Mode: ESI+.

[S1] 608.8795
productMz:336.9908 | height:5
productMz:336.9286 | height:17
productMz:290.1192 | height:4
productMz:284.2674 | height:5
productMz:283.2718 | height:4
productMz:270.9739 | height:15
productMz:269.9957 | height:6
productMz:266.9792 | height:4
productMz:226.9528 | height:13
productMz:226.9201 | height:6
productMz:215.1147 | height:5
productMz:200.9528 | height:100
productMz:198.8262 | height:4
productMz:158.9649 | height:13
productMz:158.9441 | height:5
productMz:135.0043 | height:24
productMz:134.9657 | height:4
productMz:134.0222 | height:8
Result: Likely inorganic or metal-containing ion. Estimated probability 0.80. RT 11.3 min.

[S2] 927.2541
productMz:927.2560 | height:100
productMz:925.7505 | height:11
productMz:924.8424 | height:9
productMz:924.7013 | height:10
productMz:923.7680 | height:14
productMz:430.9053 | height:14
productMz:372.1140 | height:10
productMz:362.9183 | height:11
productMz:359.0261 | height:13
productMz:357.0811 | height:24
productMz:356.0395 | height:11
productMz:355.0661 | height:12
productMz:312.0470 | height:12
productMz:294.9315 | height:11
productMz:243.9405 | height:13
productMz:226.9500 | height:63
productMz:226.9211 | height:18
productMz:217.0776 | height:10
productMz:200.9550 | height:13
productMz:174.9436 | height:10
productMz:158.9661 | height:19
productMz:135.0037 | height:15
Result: Likely siloxane background ion. This scan alone may not settle the call. Estimated probability 0.83. RT 11.3 min.

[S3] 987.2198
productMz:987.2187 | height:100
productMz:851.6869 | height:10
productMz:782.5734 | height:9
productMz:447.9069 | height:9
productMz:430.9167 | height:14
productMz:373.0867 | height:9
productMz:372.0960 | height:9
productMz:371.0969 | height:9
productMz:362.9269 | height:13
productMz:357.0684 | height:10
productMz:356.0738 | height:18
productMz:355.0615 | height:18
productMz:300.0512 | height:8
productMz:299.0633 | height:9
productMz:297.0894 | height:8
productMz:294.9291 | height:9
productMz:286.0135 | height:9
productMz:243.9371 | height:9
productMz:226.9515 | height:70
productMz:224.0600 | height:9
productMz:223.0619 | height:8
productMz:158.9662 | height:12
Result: Likely siloxane background ion. This scan alone may not settle the call. Estimated probability 0.91. RT 11.6 min.

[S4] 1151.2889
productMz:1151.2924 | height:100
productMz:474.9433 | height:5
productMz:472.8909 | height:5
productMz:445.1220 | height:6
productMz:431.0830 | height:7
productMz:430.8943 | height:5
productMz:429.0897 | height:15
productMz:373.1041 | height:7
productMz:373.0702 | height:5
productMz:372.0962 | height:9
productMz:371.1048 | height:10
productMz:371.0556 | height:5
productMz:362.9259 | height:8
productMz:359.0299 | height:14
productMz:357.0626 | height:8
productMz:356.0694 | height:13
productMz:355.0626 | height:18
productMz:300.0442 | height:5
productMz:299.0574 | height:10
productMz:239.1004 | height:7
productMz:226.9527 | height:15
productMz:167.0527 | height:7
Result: Likely siloxane background ion. This scan alone may not settle the call. Estimated probability 0.93. RT 11.7 min.

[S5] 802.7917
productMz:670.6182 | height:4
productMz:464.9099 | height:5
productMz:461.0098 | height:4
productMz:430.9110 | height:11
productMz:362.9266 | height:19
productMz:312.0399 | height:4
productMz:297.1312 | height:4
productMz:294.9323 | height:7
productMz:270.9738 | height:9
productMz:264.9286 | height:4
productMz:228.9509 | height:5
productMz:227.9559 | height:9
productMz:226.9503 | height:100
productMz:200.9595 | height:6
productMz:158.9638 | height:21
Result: Probably not a sample metabolite as such: salt cluster ion, C9H13O20Cl2Na11K+. Estimated probability 0.68. RT 12.0 min.

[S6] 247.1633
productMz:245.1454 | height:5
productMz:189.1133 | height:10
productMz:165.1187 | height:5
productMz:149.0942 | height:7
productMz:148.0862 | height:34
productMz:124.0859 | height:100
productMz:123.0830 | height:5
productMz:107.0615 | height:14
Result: Tentative composition C12H19N6+. Estimated probability 0.74. RT 12.2 min.
Fragment ions: 189.1133 = C10H13N4+ (loss of C2H6N2) | 148.0862 = C8H10N3+ (loss of C4H9N3) | 124.0859 = C6H10N3+

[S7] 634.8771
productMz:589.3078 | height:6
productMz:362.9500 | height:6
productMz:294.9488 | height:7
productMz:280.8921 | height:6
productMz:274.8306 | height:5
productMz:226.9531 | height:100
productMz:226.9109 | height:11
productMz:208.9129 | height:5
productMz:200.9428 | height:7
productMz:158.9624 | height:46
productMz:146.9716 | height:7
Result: Likely inorganic or metal-containing ion. This scan alone may not settle the call. Estimated probability 0.78. RT 12.3 min.

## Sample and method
Source given for the study: animalia
Acquired on: maXis
Preparation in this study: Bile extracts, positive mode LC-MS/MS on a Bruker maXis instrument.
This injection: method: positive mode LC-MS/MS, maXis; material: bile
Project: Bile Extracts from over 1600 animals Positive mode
